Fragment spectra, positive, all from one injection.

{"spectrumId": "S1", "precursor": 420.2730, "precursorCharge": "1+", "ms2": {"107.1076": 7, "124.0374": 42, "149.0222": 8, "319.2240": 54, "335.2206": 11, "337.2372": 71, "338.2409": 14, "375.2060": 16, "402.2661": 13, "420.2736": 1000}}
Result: Ion C22H39NNaO5+, likely [M+Na]+ of C22H39NO5; structure open. Retention 19.7 min.
Peak assignments: 420.2736 C22H39NNaO5+ precursor | 337.2372 C18H34NaO4+ (loss of C4H5NO) | 335.2206 C18H32NaO4+ (loss of C4H7NO) | 149.0222 C6H6NaO3+ | 124.0374 C4H7NNaO2+

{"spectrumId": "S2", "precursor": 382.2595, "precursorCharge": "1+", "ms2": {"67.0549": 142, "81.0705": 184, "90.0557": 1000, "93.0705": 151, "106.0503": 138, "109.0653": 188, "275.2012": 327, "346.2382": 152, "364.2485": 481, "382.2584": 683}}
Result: Low-mass fragments fit 109.0653 C7H9O+, 106.0503 C3H8NO3+, 93.0705 C7H9+, 90.0557 C3H8NO2+, 81.0705 C6H9+, 67.0549 C5H7+. Retention 19.7 min.

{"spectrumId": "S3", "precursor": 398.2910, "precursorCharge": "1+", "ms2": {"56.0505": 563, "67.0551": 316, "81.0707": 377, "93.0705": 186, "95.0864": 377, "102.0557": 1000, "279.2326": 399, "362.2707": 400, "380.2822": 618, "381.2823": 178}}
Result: Ion C22H40NO5+, likely [M+H]+ of C22H39NO5; structure open. Class: Carboxylic acids and derivatives. Retention 19.7 min.
Peak assignments: 380.2822 C22H38NO4+ (loss of H2O) | 362.2707 C22H36NO3+ (loss of 2 H2O) | 279.2326 C18H31O2+ (loss of C4H9NO3) | 102.0557 C4H8NO2+ | 95.0864 C7H11+ | 93.0705 C7H9+ | 81.0707 C6H9+ | 67.0551 C5H7+ | 56.0505 C3H6N+

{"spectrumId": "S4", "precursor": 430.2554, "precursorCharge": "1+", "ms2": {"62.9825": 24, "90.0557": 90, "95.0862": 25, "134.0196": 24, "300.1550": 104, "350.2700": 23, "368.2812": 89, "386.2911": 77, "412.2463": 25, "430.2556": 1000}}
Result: Mass differences fit H2O to 412.2463. Low-mass fragments fit 95.0862 C7H11+, 90.0557 C3H8NO2+. Retention 19.7 min.

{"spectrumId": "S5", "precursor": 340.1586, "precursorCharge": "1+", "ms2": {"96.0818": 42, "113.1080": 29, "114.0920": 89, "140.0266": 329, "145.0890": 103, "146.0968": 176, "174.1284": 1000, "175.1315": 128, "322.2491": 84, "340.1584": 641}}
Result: Ion C20H23ClN3+, likely [M]+ of C20H23ClN3; structure open. Retention 19.7 min.
Candidates for C20H23ClN3 [M]+, with the chance of each: CC[N+]1=C(C=NN(C)c2ccc(Cl)cc2)C(C)(C)c2ccccc21, p=0.32 | none of these, p=0.68
Peak assignments: 340.1584 C20H23ClN3+ precursor | 174.1284 C12H16N+ (loss of C8H7ClN2) | 146.0968 C10H12N+ (loss of C10H11ClN2) | 145.0890 C10H11N+• | 140.0266 C7H7ClN+ | 96.0818 C6H10N+

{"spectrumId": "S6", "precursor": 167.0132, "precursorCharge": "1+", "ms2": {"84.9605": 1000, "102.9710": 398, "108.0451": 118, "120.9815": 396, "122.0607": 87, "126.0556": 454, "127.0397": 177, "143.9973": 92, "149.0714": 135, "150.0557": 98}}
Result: Probably not a sample metabolite as such: calcium adduct ion, CaC5H7N2O2+. Retention 19.8 min.

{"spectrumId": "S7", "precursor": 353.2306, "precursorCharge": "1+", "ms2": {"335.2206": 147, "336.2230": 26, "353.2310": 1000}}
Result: Best ion formula, uncertain: C18H34NaO5+. Retention 19.8 min.
Peak assignments: 353.2310 C18H34NaO5+ precursor | 335.2206 C18H32NaO4+ (loss of H2O)

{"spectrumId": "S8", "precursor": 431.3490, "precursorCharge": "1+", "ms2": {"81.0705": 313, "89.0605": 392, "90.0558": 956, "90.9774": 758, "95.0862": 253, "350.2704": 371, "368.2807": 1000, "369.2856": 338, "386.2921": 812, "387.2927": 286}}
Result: Mass differences fit C2H7N to 386.2921. Formula candidates: C23H47N2O5+ (67% of fragment height). Top candidate: [M+H]+ of C23H46N2O5. Under C23H47N2O5+: assigned ions: 386.2921 C21H40NO5+, 368.2807 C21H38NO4+, 350.2704 C21H36NO3+, 95.0862 C7H11+, 90.0558 C3H8NO2+, 81.0705 C6H9+. Retention 19.8 min.

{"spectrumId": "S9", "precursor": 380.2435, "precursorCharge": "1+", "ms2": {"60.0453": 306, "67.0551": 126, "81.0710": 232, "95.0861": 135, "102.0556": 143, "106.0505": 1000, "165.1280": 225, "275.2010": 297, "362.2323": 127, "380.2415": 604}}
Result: Low-mass fragments fit 165.1280 C11H17O+, 106.0505 C3H8NO3+, 102.0556 C4H8NO2+, 95.0861 C7H11+, 67.0551 C5H7+. Retention 19.8 min.

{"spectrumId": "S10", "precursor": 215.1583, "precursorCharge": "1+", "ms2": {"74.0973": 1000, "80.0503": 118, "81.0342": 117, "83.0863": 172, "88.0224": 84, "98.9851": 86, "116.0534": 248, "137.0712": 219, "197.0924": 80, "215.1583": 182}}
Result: [M+H]+ of C11H22N2S, probably 3-cyclohexyl-1,1-diethylthiourea, CCN(CC)C(=S)NC1CCCCC1. Retention 19.8 min.
Candidates for C11H22N2S [M+H]+, with the chance of each: 3-cyclohexyl-1,1-diethylthiourea, CCN(CC)C(=S)NC1CCCCC1, p=0.71 | none of these, p=0.29
Peak assignments: 215.1583 C11H23N2S+ precursor | 116.0534 C5H10NS+ from *C(=S)N(CC)CC | 88.0224 C3H6NS+ (loss of C8H17N) | 83.0863 C6H11+ from *C1CCCCC1 | 80.0503 C5H6N+ (loss of C6H17NS) | 74.0973 C4H12N+ from *N(CC)CC

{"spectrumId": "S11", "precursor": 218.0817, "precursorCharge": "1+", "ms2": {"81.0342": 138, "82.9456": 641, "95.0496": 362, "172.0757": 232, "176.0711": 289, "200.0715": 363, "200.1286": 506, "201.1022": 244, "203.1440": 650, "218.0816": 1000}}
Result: The ion is C12H12NO3+. This ion alone may not settle the call. Retention 19.8 min.

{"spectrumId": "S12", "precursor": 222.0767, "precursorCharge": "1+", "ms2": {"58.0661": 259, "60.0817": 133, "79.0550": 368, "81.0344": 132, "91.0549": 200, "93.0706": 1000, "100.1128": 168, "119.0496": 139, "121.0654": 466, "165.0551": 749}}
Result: Best ion formula, uncertain: C11H12NO4+. Retention 19.8 min.
Peak assignments: 165.0551 C9H9O3+ (loss of C2H3NO) | 121.0654 C8H9O+ (loss of C3H3NO3) | 119.0496 C8H7O+ (loss of C3H5NO3) | 93.0706 C7H9+ (loss of C4H3NO4) | 91.0549 C7H7+ (loss of C4H5NO4) | 81.0344 C5H5O+ (loss of C6H7NO3) | 79.0550 C6H7+ (loss of C5H5NO4) | 58.0661 C3H8N+ (loss of C8H4O4)

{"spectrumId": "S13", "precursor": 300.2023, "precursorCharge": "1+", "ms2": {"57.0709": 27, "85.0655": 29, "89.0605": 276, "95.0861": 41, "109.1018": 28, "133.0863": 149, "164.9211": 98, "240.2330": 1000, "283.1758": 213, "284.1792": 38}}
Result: The ion is C12H30NO7+. Some main peaks are unassigned, so the spectrum may be mixed. Retention 19.9 min.

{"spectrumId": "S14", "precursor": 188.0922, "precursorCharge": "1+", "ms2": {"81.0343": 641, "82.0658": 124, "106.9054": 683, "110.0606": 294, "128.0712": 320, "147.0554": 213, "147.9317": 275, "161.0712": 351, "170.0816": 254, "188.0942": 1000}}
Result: The ion is C8H14NO4+. Retention 19.9 min.
Peak assignments: 188.0942 C8H14NO4+ precursor | 170.0816 C8H12NO3+ (loss of H2O) | 128.0712 C6H10NO2+ (loss of C2H4O2) | 110.0606 C6H8NO+ (loss of C2H6O3) | 82.0658 C5H8N+ (loss of C3H6O4) | 81.0343 C5H5O+ (loss of C3H9NO3)

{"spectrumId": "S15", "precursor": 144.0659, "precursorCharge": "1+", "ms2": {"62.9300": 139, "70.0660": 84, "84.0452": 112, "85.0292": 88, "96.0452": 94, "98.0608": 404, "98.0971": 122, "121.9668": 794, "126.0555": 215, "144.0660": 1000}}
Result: The ion is C6H10NO3+. Retention 19.9 min.

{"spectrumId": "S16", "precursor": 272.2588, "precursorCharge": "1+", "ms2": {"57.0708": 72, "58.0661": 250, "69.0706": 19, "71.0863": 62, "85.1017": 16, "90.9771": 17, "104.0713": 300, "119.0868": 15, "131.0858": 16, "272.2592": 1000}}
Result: Ion C16H34NO2+, likely [M+H]+ of C16H33NO2; structure open. Class: Carboxylic acids and derivatives. Retention 20.0 min.
Candidates for C16H33NO2 [M+H]+, with the chance of each: 2-(Dodecyldimethylammonio)acetate, CCCCCCCCCCCC[N+](C)(C)CC(=O)[O-], p=0.60 | none of these, p=0.40
Peak assignments: 272.2592 C16H34NO2+ precursor | 119.0868 C9H11+ (loss of C7H23NO2) | 104.0713 C4H10NO2+ (loss of C12H24) | 85.1017 C6H13+ (loss of C10H21NO2) | 71.0863 C5H11+ | 69.0706 C5H9+ | 58.0661 C3H8N+ | 57.0708 C4H9+

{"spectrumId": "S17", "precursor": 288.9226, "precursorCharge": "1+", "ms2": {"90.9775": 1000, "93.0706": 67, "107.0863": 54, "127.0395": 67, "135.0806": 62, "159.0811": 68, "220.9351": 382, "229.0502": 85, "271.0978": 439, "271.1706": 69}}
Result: Reads as inorganic or metal-containing ion. A better scan would help confirm this. Retention 20.0 min.

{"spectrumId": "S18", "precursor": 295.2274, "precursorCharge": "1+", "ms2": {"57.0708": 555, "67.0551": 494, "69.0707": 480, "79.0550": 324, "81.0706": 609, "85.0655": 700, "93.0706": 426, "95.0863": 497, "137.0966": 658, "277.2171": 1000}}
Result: Mass differences fit H2O to 277.2171. Low-mass fragments fit 137.0966 C9H13O+, 95.0863 C7H11+, 93.0706 C7H9+, 85.0655 C5H9O+, 81.0706 C6H9+, 79.0550 C6H7+, 69.0707 C5H9+. Retention 20.0 min.

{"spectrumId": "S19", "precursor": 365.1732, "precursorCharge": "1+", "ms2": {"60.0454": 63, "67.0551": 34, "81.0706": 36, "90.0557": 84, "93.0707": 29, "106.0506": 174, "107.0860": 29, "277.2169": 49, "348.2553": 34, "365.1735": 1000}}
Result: Best ion formula, uncertain: C18H30KO5+. This ion alone may not settle the call. Retention 20.0 min.

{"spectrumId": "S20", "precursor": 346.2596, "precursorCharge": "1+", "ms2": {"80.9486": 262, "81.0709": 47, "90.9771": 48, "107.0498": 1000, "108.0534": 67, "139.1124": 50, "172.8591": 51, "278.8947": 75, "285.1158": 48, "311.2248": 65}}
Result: Best ion formula, uncertain: C18H36NO5+. This ion alone may not settle the call. Retention 20.1 min.
Peak assignments: 139.1124 C9H15O+ | 107.0498 C7H7O+ | 81.0709 C6H9+

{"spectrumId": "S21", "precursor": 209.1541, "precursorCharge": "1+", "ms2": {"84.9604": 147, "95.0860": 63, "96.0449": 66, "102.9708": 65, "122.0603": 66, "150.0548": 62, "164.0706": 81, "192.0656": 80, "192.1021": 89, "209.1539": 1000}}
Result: Best ion formula, uncertain: C13H21O2+. Retention 20.1 min.

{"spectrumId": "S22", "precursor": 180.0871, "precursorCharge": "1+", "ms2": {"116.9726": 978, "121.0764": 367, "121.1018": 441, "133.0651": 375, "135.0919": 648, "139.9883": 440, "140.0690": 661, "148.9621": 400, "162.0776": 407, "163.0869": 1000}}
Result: Ion C6H14NO5+, likely [M+H]+ of C6H13NO5; structure open. Some main peaks are unassigned, so the spectrum may be mixed. Retention 20.1 min.

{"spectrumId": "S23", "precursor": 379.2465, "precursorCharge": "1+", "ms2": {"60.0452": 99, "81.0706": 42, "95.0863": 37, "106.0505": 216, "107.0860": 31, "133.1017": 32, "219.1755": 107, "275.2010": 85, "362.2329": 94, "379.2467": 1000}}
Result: Best ion formula, uncertain: C20H36NaO5+. This ion alone may not settle the call. Retention 20.1 min.

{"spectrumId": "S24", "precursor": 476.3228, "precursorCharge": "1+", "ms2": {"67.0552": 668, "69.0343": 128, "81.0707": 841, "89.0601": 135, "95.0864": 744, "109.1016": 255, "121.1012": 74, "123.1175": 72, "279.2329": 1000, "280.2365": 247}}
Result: Best ion formula, uncertain: C24H46NO8+. Retention 20.1 min.
Peak assignments: 279.2329 C18H31O2+ (loss of C6H15NO6) | 123.1175 C9H15+ | 121.1012 C9H13+ | 109.1016 C8H13+ | 95.0864 C7H11+ | 89.0601 C4H9O2+ | 81.0707 C6H9+ | 69.0343 C4H5O+ | 67.0552 C5H7+

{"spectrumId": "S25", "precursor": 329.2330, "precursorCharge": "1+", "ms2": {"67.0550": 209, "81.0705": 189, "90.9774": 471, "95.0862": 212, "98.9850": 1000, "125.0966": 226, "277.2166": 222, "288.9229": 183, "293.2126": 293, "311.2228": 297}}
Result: Best ion formula, uncertain: C18H33O5+. Retention 20.1 min.

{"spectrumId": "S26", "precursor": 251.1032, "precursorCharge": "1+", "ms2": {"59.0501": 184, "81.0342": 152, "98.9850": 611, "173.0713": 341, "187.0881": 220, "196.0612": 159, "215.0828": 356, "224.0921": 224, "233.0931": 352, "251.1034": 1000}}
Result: Best ion formula, uncertain: C12H15N2O4+. Retention 20.2 min.
Candidates for C12H14N2O4 [M+H]+, with the chance of each: 2-(furan-2-yl)-5-(2S,3S,4-trihydroxybutyl)pyrazine, OCC(O)C(O)Cc1cnc(-c2ccco2)cn1, p=0.10 | 2-(furan-2-yl)-6-(2S,3S,4-trihydroxybutyl)pyrazine, OCC(O)C(O)Cc1cncc(-c2ccco2)n1, p=0.10 | none of these, p=0.80
Peak assignments: 251.1034 C12H15N2O4+ precursor | 233.0931 C12H13N2O3+ (loss of H2O) | 224.0921 C11H14NO4+ (loss of HCN) | 215.0828 C12H11N2O2+ (loss of 2 H2O) | 196.0612 C9H10NO4+ (loss of C3H5N) | 187.0881 C11H11N2O+ (loss of CH2O2 + H2O) | 173.0713 C10H9N2O+ (loss of C2H6O3) | 81.0342 C5H5O+ (loss of C7H10N2O3) | 59.0501 C3H7O+ (loss of C9H8N2O3)

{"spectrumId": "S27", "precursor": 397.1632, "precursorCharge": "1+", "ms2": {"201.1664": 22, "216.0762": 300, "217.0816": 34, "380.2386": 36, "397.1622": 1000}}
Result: Tentatively C=CCc1cc(OC)c(OC(C)C(O)c2ccc(O)c(OC)c2)c(OC)c1 (C21H26O6, [M+Na]+). Retention 20.2 min.
Candidates for C21H26O6 [M+Na]+, with the chance of each: C=CCc1cc(OC)c(OC(C)C(O)c2ccc(O)c(OC)c2)c(OC)c1, p=0.55 | C=CCc1cc(OC)c(OC(C)C(O)c2cc(O)cc(OC)c2)c(OC)c1, p=0.10 | C=CCc1cc(OC)c(OC(CO)Cc2ccc(O)c(OC)c2)c(OC)c1 (in silico), p=0.03 | none of these, p=0.32
Peak assignments: 397.1622 C21H26NaO6+ precursor | 216.0762 C11H13NaO3+•

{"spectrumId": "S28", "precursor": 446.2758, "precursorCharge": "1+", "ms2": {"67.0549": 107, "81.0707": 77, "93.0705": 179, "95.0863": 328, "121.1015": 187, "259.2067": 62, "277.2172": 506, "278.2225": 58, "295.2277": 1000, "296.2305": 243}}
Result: Ion C22H40NO8+, likely [M+NH4]+ of C22H36O8; structure open. Retention 20.2 min.
Peak assignments: 295.2277 C18H31O3+ (loss of C4H9NO5) | 277.2172 C18H29O2+ (loss of C4H11NO6) | 121.1015 C9H13+ | 95.0863 C7H11+ | 93.0705 C7H9+ | 81.0707 C6H9+ | 67.0549 C5H7+

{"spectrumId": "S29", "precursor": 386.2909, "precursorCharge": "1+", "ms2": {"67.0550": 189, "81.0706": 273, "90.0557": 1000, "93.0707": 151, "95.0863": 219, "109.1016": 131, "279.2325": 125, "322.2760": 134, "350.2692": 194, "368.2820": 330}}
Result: Tentatively the lipid FA 18:1;O2 amide of alanine (C21H39NO5, [M+H]+). Retention 20.3 min.
Peak assignments: 368.2820 C21H38NO4+ (loss of H2O) | 322.2760 C20H36NO2+ (loss of CH2O2 + H2O) | 279.2325 C18H31O2+ (loss of C3H9NO3) | 109.1016 C8H13+ | 95.0863 C7H11+ | 93.0707 C7H9+ | 90.0557 C3H8NO2+ | 81.0706 C6H9+ | 67.0550 C5H7+

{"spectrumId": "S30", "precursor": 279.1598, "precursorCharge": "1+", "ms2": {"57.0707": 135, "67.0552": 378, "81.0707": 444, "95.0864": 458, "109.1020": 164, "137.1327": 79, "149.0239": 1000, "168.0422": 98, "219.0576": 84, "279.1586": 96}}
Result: Ion C16H23O4+, likely [M+H]+ of C16H22O4; structure open. Retention 20.3 min.
Candidates for C16H22O4 [M+H]+, with the chance of each: Dibutyl phthalate, CCCCOC(=O)c1ccccc1C(=O)OCCCC, p=0.30 | Diisobutyl phthalate, CC(C)COC(=O)c1ccccc1C(=O)OCC(C)C, p=0.08 | none of these, p=0.62
Peak assignments: 279.1586 C16H23O4+ precursor | 149.0239 C8H5O3+ (loss of C8H18O) | 137.1327 C10H17+ (loss of C6H6O4) | 109.1020 C8H13+ (loss of C8H10O4) | 95.0864 C7H11+ (loss of C9H12O4) | 81.0707 C6H9+ (loss of C10H14O4) | 67.0552 C5H7+ | 57.0707 C4H9+

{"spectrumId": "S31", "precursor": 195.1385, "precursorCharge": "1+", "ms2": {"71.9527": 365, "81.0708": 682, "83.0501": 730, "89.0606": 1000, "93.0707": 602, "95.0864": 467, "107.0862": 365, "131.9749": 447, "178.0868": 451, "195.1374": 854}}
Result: Low-mass fragments fit 107.0862 C8H11+, 95.0864 C7H11+, 93.0707 C7H9+, 89.0606 C4H9O2+, 83.0501 C5H7O+, 81.0708 C6H9+. Commonly read as 89.0606 (polyethylene glycol unit), though other structures fit. Retention 20.3 min.

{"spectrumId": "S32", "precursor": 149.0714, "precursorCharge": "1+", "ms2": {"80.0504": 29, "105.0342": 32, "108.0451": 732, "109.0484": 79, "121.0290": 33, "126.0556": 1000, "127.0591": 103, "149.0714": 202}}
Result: Best ion formula, uncertain: C8H9N2O+. Some main peaks are unassigned, so the spectrum may be mixed. Retention 20.3 min.

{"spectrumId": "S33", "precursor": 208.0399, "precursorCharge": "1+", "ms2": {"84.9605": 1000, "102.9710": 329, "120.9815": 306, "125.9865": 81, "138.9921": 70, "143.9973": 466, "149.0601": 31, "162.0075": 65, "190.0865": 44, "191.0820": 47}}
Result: Probably not a sample metabolite as such: calcium adduct ion, CaC7H10N3O2+. Retention 20.3 min.

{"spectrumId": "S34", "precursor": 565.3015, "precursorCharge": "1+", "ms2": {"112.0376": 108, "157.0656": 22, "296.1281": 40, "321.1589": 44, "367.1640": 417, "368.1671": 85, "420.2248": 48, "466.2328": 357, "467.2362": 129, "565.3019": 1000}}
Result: Ion C29H42N4NaO6+, likely [M+Na]+ of C29H42N4O6; structure open. Retention 20.3 min.
Candidates for C29H42N4O6 [M+Na]+, with the chance of each: CC(NC(=O)C(NC(=O)C=CC=Cc1ccccc1)C(C)C)C(=O)NC(C(=O)NC(C(=O)O)C(C)C)C(C)C (in silico), p=0.09 | Arthroamide, CC1NC(=O)C(C(C)C)NC(=O)CC(C=Cc2ccccc2)OC(=O)C(C(C)C)NC(=O)C(C(C)C)NC1=O, p=0.04 | none of these, p=0.87
Peak assignments: 565.3019 C29H42N4NaO6+ precursor | 466.2328 C24H33N3NaO5+ (loss of C5H9NO) | 420.2248 C20H33N2NaO6+• | 321.1589 C18H22N2NaO2+ | 296.1281 C16H19NNaO3+ | 157.0656 C11H9O+ | 112.0376 C3H7NNaO2+

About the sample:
Organism: Cyrtopodium glutiniferum
Mass spectrometer: Q Exactive Plus
Preparation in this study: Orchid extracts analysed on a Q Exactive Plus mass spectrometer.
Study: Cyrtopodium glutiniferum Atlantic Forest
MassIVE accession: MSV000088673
